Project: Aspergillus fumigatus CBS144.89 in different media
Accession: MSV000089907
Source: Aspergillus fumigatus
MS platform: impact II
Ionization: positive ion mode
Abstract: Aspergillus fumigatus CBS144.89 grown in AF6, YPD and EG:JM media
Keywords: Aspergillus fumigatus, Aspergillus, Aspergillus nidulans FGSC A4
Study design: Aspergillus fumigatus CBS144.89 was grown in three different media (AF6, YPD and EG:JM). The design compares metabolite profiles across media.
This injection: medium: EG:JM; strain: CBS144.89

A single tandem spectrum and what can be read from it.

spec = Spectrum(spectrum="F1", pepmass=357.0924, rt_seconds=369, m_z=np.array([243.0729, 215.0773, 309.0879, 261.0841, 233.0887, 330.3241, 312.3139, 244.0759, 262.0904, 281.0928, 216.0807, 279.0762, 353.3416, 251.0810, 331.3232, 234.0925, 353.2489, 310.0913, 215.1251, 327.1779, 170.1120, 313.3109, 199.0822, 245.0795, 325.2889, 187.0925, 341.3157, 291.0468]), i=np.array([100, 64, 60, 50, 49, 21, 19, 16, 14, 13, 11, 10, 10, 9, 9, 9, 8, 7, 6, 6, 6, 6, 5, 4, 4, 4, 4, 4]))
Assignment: Mass differences fit CH4S to 309.0879. Best ion formula, uncertain: C15H21N2O4S2+.
